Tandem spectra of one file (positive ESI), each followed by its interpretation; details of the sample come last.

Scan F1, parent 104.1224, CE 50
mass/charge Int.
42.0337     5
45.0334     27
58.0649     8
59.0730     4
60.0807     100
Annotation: Formula: undetermined. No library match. The spectrum may be mixed. Elutes at 3.6 min.

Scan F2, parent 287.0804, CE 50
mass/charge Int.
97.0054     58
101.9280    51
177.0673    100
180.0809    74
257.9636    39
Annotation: Tentative composition C9H21O6P2+. This scan alone may not settle the call. Some main peaks are unassigned, so the spectrum may be mixed. Elutes at 3.6 min.

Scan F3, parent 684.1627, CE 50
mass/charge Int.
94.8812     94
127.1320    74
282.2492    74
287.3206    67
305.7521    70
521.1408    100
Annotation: Likely siloxane background ion. This scan alone may not settle the call. (p = 0.93). Elutes at 3.6 min.

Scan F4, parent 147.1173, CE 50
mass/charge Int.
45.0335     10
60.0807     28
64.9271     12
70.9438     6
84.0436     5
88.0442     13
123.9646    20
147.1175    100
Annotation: Neutral losses: C3H9N to 88.0442. Formula: undetermined. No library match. Elutes at 3.6 min.

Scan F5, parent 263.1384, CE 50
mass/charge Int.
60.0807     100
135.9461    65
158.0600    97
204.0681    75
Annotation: Tentative composition C14H19N2O3+. (p = 0.53). Elutes at 3.6 min.
Peak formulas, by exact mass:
  158.0600 C10H8NO+
  60.0807 C3H10N+

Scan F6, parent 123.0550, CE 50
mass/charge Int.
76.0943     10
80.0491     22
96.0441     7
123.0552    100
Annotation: [M+H]+ of C6H6N2O; best candidate, uncertain: Nicotinamide, NC(=O)c1cccnc1. (p = 0.51). Elutes at 3.6 min.
Chance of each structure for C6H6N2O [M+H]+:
  Nicotinamide, NC(=O)c1cccnc1 0.51
  Isonicotinamide, NC(=O)c1ccncc1 0.17
  none of these 0.32
Peak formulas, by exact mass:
  123.0552 precursor
  96.0441 C5H6NO+ loss of HCN
  80.0491 C5H6N+ loss of HNCO

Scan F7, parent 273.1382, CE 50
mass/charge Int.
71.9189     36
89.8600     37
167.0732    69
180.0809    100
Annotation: Tentative composition C19H17N2+. (p = 0.51). Elutes at 3.6 min.
Chance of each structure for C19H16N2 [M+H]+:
  N,N'-diphenylbenzenecarboximidamide, c1ccc(N=C(Nc2ccccc2)c2ccccc2)cc1 0.16
  none of these 0.84
Peak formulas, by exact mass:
  180.0809 C13H10N+ loss of C6H7N
  167.0732 C12H9N+•

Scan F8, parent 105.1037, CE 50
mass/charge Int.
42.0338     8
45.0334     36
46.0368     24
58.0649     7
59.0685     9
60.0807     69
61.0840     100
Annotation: Low-mass fragments fit 60.0807 C3H10N+, 58.0649 C3H8N+, 45.0334 C2H5O+. Formula: undetermined. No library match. The spectrum may be mixed. Elutes at 3.6 min.

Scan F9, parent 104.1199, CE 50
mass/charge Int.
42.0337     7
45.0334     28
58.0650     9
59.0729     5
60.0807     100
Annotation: Low-mass fragments fit 60.0807 C3H10N+, 58.0650 C3H8N+. Formula: undetermined. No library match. The spectrum may be mixed. Elutes at 3.6 min.

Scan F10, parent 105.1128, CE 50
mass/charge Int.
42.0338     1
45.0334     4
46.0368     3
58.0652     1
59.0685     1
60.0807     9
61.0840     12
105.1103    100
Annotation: Low-mass fragments fit 60.0807 C3H10N+, 58.0652 C3H8N+. Formula: undetermined. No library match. Elutes at 3.6 min.

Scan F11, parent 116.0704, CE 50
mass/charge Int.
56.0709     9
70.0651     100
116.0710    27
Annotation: Ion C5H10NO2+, likely [M+H]+ of C5H9NO2; structure open. This scan alone may not settle the call. (p = 0.79). Elutes at 3.6 min.
Chance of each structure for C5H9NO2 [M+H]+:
  Proline, O=C(O)C1CCCN1 0.33
  none of these 0.67
Peak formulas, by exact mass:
  116.0710 precursor
  70.0651 C4H8N+ loss of CH2O2

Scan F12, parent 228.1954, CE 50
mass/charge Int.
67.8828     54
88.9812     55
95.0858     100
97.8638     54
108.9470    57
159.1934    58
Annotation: Ion formula C13H26NO2+; adduct and structure open. Elutes at 3.6 min.

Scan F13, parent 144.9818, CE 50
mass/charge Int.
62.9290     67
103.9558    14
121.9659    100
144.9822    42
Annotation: Likely inorganic or metal-containing ion. This scan alone may not settle the call. (p = 0.78). Elutes at 3.6 min.

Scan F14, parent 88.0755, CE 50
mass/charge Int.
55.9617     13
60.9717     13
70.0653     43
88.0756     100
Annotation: Ion C4H10NO+, likely [M+H]+ of C4H9NO; structure open. (p = 0.89). Elutes at 3.6 min.
Chance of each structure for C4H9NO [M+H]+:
  2-(1-Aziridinyl)ethanol, OCCN1CC1 0.32
  1-aminocyclobutan-1-ol, NC1(O)CCC1 0.05
  none of these 0.63
Peak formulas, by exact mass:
  88.0756 precursor
  70.0653 C4H8N+ loss of H2O

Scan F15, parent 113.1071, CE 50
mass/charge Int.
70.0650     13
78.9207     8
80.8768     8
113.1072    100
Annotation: Ion C6H13N2+, likely [M+H]+ of C6H12N2; structure open. Elutes at 3.6 min.

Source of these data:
Acquired on: Thermo Orbitrap Exploris 240
Run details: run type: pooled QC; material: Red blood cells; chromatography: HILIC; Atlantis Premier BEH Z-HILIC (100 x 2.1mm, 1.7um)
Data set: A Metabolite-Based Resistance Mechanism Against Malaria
